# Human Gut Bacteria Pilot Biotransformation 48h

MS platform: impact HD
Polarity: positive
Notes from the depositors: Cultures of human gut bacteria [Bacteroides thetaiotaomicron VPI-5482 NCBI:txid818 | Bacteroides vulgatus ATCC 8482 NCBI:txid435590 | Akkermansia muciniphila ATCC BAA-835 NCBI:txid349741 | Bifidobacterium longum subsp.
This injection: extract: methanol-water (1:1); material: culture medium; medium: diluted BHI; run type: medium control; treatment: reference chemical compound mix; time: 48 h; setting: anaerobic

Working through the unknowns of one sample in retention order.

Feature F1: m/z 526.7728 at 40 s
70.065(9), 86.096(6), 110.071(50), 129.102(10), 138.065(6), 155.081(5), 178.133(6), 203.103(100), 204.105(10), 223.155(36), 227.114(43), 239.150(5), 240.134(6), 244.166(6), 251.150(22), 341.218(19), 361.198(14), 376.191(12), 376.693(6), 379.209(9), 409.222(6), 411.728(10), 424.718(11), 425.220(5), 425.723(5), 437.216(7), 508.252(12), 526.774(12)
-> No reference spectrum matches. No confident formula. By mass alone: 138.065 C6H8N3O+, 86.096 C5H12N+, 70.065 C4H8N+.

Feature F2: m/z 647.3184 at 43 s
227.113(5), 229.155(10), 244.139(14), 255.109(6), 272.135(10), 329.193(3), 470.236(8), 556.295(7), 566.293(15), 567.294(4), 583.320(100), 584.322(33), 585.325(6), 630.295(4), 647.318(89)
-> Best ion formula, uncertain: C26H47N8O9S+. Estimated probability 0.87.
Peaks: m/z 647.318 precursor; m/z 556.295 C25H42N5O9+ (CH5N3S lost); m/z 272.135 C10H18N5O4+; m/z 244.139 C9H18N5O3+; m/z 229.155 C11H21N2O3+

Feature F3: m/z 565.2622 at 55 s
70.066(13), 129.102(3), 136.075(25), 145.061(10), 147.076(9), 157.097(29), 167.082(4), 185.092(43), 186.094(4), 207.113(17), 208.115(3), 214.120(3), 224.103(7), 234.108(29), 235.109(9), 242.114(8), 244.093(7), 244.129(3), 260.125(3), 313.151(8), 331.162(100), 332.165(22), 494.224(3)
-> C25H37N6O9+; most likely C25H36N6O9 as [M+H]+. No structure assigned. Class: Polypeptides. Estimated probability 0.85.
Peaks: m/z 331.162 C13H23N4O6+; m/z 313.151 C13H21N4O5+; m/z 242.114 C10H16N3O4+; m/z 234.108 C8H16N3O5+; m/z 224.103 C10H14N3O3+; m/z 207.113 C11H15N2O2+; m/z 185.092 C8H13N2O3+; m/z 167.082 C8H11N2O2+; m/z 157.097 C7H13N2O2+; m/z 147.076 C5H11N2O3+; m/z 145.061 C5H9N2O3+; m/z 136.075 C8H10NO+; m/z 70.066 C4H8N+
Candidates for C25H36N6O9 [M+H]+, with the chance of each: CC(N)C(=O)NC(Cc1ccc(O)cc1)C(=O)N1CCCC1C(=O)NC(CO)C(=O)NCC(=O)NC(C)C(=O)O (in silico) (11%); something else (89%)

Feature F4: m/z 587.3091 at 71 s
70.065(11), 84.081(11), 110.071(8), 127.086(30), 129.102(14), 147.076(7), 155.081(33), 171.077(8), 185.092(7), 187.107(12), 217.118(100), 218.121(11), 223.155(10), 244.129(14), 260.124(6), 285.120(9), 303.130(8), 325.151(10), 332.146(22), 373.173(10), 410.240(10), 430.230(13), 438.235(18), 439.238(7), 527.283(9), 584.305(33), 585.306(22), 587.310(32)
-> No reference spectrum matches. No confident formula. By mass alone: 155.081 C7H11N2O2+, 147.076 C5H11N2O3+, 110.071 C5H8N3+, 84.081 C5H10N+, 70.065 C4H8N+.

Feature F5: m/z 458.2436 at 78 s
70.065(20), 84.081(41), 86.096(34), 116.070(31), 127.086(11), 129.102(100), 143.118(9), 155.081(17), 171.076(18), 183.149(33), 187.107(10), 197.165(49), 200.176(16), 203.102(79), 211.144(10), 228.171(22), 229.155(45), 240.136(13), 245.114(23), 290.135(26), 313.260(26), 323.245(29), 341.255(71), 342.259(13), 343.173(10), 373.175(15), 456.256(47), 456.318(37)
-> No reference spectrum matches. No confident formula. By mass alone: 171.076 C7H11N2O3+, 143.118 C7H15N2O+, 116.070 C5H10NO2+, 86.096 C5H12N+, 84.081 C5H10N+, 70.065 C4H8N+. Possible markers: 86.096 (leucine or isoleucine immonium), 84.081 (lysine or pipecolate immonium), 70.065 (proline immonium).

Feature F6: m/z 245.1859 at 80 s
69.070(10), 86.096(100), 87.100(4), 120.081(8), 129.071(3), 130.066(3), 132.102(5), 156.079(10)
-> [M+H]+ of C12H24N2O3; probably Leucylleucine, CC(C)CC(N)C(=O)NC(CC(C)C)C(=O)O or a near isomer. Class: Carboxylic acids and derivatives. Estimated probability 0.73.
Peaks: m/z 132.102 C6H14NO2+ (C6H11NO lost); m/z 120.081 C8H10N+ (C4H15NO3 lost); m/z 86.096 C5H12N+ (C7H13NO3 lost); m/z 69.070 C5H9+ (C7H16N2O3 lost)

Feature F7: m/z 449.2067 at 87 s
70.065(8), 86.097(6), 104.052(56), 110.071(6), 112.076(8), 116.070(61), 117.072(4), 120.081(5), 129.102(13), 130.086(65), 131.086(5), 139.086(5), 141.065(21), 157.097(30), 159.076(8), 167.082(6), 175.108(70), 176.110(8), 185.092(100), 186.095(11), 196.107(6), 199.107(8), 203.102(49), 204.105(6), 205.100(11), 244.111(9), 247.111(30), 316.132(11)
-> [M+H]+ of C18H32N4O7S; a weak lead is CSCCC(NC(=O)C(NC(=O)C(N)C(C)O)C(C)O)C(=O)N1CCCC1C(=O)O or something close to it. Class: Carboxylic acids and derivatives. Estimated probability 0.59.
Peaks: m/z 316.132 C13H22N3O4S+ (C5H11NO3 lost); m/z 247.111 C10H19N2O3S+; m/z 203.102 C8H15N2O4+; m/z 199.107 C9H15N2O3+; m/z 196.107 C9H14N3O2+; m/z 185.092 C8H13N2O3+; m/z 175.108 C7H15N2O3+; m/z 167.082 C8H11N2O2+; m/z 159.076 C6H11N2O3+; m/z 157.097 C7H13N2O2+; m/z 141.065 C6H9N2O2+; m/z 139.086 C7H11N2O+; m/z 130.086 C6H12NO2+; m/z 129.102 C6H13N2O+; m/z 120.081 C8H10N+; m/z 116.070 C5H10NO2+; m/z 112.076 C6H10NO+; m/z 110.071 C5H8N3+; m/z 104.052 C4H10NS+; m/z 86.097 C5H12N+; m/z 70.065 C4H8N+
Candidates for C18H32N4O7S [M+H]+, with the chance of each: CSCCC(NC(=O)C(NC(=O)C(N)C(C)O)C(C)O)C(=O)N1CCCC1C(=O)O (59%); something else (41%)

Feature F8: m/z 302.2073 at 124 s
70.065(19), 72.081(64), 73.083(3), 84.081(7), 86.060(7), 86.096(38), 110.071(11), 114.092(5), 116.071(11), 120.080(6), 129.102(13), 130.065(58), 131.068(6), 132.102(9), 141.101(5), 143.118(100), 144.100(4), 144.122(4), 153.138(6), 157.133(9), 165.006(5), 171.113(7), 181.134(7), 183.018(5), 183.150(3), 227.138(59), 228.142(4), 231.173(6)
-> Best ion formula, uncertain: C14H28N3O4+. This spectrum alone may not be enough to confirm it. Estimated probability 0.60.
Peaks: m/z 227.138 C11H19N2O3+ (C3H9NO lost); m/z 181.134 C10H17N2O+ (C4H11NO3 lost); m/z 171.113 C8H15N2O2+ (C6H13NO2 lost); m/z 157.133 C8H17N2O+ (C6H11NO3 lost); m/z 153.138 C9H17N2+ (C5H11NO4 lost); m/z 143.118 C7H15N2O+ (C7H13NO3 lost); m/z 141.101 C7H13N2O+ (C7H15NO3 lost); m/z 132.102 C6H14NO2+ (C8H14N2O2 lost); m/z 130.065 C9H8N+ (C5H20N2O4 lost); m/z 129.102 C6H13N2O+ (C8H15NO3 lost); m/z 120.080 C8H10N+ (C6H18N2O4 lost); m/z 110.071 C5H8N3+ (C9H20O4 lost); m/z 86.096 C5H12N+; m/z 86.060 C4H8NO+; m/z 84.081 C5H10N+; m/z 72.081 C4H10N+; m/z 70.065 C4H8N+

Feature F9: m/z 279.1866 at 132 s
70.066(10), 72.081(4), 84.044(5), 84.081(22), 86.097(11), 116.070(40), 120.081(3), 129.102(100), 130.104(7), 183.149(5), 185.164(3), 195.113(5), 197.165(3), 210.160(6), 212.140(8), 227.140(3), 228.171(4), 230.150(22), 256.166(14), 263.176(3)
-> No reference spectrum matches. No confident formula. By mass alone: 86.097 C5H12N+, 84.081 C5H10N+, 70.066 C4H8N+. Possible markers: 84.081 (lysine or pipecolate immonium).

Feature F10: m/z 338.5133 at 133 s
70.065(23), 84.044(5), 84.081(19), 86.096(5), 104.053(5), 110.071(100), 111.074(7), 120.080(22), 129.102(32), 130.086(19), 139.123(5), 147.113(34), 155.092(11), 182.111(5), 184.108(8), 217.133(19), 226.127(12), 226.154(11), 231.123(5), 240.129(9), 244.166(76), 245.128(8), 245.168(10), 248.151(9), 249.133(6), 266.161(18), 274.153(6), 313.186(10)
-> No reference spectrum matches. No confident formula. By mass alone: 120.080 C8H10N+, 110.071 C5H8N3+, 86.096 C5H12N+, 84.081 C5H10N+, 70.065 C4H8N+. Possible markers: 120.080 (phenylalanine immonium), 110.071 (histidine immonium), 84.081 (lysine or pipecolate immonium).

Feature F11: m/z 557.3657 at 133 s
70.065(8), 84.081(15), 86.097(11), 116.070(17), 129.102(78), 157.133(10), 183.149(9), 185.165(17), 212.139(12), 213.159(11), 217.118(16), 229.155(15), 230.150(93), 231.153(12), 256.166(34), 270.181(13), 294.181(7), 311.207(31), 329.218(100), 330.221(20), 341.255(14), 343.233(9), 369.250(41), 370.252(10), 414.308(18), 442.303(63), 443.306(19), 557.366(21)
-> [M+H]+ of C26H48N6O7; a weak lead is CCC(C)C(NC(=O)C(NC(=O)C(CCCCN)NC(=O)C(N)C(C)O)C(C)C)C(=O)N1CCCC1C(=O)O or something close to it. Estimated probability 0.52.
Peaks: m/z 557.366 precursor; m/z 442.303 C21H40N5O5+ (C5H9NO2 lost); m/z 343.233 C16H31N4O4+; m/z 341.255 C17H33N4O3+; m/z 329.218 C15H29N4O4+; m/z 294.181 C15H24N3O3+; m/z 270.181 C13H24N3O3+; m/z 256.166 C12H22N3O3+; m/z 230.150 C10H20N3O3+; m/z 229.155 C11H21N2O3+; m/z 213.159 C11H21N2O2+; m/z 212.139 C10H18N3O2+; m/z 185.165 C10H21N2O+; m/z 183.149 C10H19N2O+; m/z 157.133 C8H17N2O+; m/z 129.102 C6H13N2O+; m/z 116.070 C5H10NO2+; m/z 86.097 C5H12N+; m/z 84.081 C5H10N+; m/z 70.065 C4H8N+
Candidates for C26H48N6O7 [M+H]+, with the chance of each: CCC(C)C(NC(=O)C(NC(=O)C(CCCCN)NC(=O)C(N)C(C)O)C(C)C)C(=O)N1CCCC1C(=O)O (37%); something else (63%)

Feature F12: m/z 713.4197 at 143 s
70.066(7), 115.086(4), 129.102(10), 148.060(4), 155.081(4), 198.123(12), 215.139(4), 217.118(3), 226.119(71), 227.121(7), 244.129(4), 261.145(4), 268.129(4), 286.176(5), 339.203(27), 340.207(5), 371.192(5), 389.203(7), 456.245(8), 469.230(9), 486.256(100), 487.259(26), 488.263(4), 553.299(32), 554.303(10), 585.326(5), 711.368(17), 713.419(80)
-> C32H57N8O10+; most likely C16H28N4O5 as [2M+H]+. No structure assigned. This ion alone may not settle the call. Estimated probability 0.73.
Peaks: m/z 713.419 precursor; m/z 486.256 C21H36N5O8+; m/z 469.230 C21H33N4O8+; m/z 456.245 C20H34N5O7+; m/z 226.119 C10H16N3O3+; m/z 215.139 C10H19N2O3+; m/z 198.123 C9H16N3O2+; m/z 155.081 C7H11N2O2+; m/z 148.060 C5H10NO4+; m/z 129.102 C6H13N2O+; m/z 70.066 C4H8N+

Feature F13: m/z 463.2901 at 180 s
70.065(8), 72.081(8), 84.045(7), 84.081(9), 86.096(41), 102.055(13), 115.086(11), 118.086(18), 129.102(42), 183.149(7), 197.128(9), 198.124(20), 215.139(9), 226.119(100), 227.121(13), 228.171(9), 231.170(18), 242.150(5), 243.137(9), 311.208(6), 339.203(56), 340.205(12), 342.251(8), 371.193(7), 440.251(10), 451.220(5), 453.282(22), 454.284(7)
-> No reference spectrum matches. No confident formula. By mass alone: 118.086 C5H12NO2+, 115.086 C5H11N2O+, 102.055 C4H8NO2+, 86.096 C5H12N+, 84.081 C5H10N+, 84.045 C4H6NO+, 72.081 C4H10N+, 70.065 C4H8N+. Possible markers: 86.096 (leucine or isoleucine immonium).

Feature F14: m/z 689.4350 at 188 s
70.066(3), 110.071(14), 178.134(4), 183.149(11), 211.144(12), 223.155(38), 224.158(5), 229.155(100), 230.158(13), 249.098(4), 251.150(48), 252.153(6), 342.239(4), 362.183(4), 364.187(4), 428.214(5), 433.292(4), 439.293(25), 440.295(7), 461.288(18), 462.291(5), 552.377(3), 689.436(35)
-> [M+H]+ of C34H56N8O7; a weak lead is CC(C)CC(NC(=O)C1CCCN1C(=O)C(CC(C)C)NC(=O)C1CCCN1C(=O)C(CC(C)C)NC(=O)C(N)Cc1cnc[nH]1)C(=O)O or something close to it. Estimated probability 0.51.
Peaks: m/z 689.436 precursor; m/z 428.214 C18H30N5O7+; m/z 251.150 C12H19N4O2+; m/z 249.098 C11H13N4O3+; m/z 229.155 C11H21N2O3+; m/z 223.155 C11H19N4O+; m/z 211.144 C11H19N2O2+; m/z 183.149 C10H19N2O+; m/z 178.134 C10H16N3+; m/z 110.071 C5H8N3+
Candidates for C34H56N8O7 [M+H]+, with the chance of each: CC(C)CC(NC(=O)C1CCCN1C(=O)C(CC(C)C)NC(=O)C1CCCN1C(=O)C(CC(C)C)NC(=O)C(N)Cc1cnc[nH]1)C(=O)O (31%); CC(C)CC(N)C(=O)NC(Cc1cnc[nH]1)C(=O)NC(CC(C)C)C(=O)N1CCCC1C(=O)NC(CC(C)C)C(=O)N1CCCC1C(=O)O (4%); something else (65%)

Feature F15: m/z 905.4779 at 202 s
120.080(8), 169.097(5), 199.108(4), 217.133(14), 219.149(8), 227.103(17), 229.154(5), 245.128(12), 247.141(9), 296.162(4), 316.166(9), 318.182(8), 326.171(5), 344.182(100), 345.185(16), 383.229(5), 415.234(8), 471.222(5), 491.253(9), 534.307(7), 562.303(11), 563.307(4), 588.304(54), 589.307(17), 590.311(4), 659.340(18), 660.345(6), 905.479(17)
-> [M+H]+ of C46H64N8O11; a weak lead is CC(NC(=O)C(NC(=O)C(N)Cc1ccccc1)C(C)C)C(=O)N1CCCC1C(=O)NC(Cc1ccccc1)C(=O)N1CCCC1C(=O)NC(CCC(=O)O)C(=O)NC(C(=O)O)C(C)C or something close to it. Class: Carboxylic acids and derivatives. Estimated probability 0.64.
Peaks: m/z 905.479 precursor; m/z 316.166 C17H22N3O3+; m/z 247.141 C10H15N8+; m/z 245.128 C14H17N2O2+; m/z 229.154 C11H21N2O3+; m/z 219.149 C13H19N2O+; m/z 217.133 C13H17N2O+; m/z 169.097 C8H13N2O2+; m/z 120.080 C8H10N+
Candidates for C46H64N8O11 [M+H]+, with the chance of each: CC(NC(=O)C(NC(=O)C(N)Cc1ccccc1)C(C)C)C(=O)N1CCCC1C(=O)NC(Cc1ccccc1)C(=O)N1CCCC1C(=O)NC(CCC(=O)O)C(=O)NC(C(=O)O)C(C)C (64%); something else (36%)

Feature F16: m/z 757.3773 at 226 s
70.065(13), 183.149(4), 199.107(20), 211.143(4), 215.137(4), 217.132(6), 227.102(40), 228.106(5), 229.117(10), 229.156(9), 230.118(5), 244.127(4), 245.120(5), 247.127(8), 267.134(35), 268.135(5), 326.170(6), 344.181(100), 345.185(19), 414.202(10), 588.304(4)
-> Best ion formula, uncertain: C37H53N6O11+. Estimated probability 0.78.
Peaks: m/z 414.202 C22H28N3O5+; m/z 344.181 C15H26N3O6+; m/z 326.170 C15H24N3O5+; m/z 229.117 C10H17N2O4+; m/z 217.132 C13H17N2O+; m/z 199.107 C9H15N2O3+; m/z 70.065 C4H8N+

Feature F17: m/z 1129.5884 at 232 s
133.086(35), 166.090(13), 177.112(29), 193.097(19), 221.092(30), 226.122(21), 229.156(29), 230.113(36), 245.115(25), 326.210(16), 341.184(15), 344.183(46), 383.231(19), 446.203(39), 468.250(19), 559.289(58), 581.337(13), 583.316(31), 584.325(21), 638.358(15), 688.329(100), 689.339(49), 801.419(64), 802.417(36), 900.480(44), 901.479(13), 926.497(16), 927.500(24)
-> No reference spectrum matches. No confident formula. By mass alone: 133.086 C6H13O3+. Possible markers: 133.086 (polyethylene glycol unit).

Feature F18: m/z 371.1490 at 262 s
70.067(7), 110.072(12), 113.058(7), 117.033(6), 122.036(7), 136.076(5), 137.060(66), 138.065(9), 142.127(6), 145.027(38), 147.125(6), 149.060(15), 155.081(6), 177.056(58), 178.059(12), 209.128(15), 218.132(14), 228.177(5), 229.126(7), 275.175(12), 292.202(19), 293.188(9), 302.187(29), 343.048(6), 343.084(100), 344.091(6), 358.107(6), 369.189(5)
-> Best ion formula, uncertain: C21H23O6+. Some main peaks are unassigned, so the spectrum may be mixed.

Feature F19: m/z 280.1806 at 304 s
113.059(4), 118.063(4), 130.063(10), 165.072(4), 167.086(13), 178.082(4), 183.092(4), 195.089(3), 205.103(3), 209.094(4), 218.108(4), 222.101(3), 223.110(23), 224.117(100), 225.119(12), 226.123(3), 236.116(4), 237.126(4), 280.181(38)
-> C18H22N3+; most likely C18H21N3 as [M+H]+. No structure assigned. Estimated probability 0.89.
Peaks: m/z 280.181 precursor; m/z 224.117 C14H14N3+ (C4H8 lost); m/z 223.110 C14H13N3+•; m/z 167.086 C13H11+ (C5H11N3 lost)
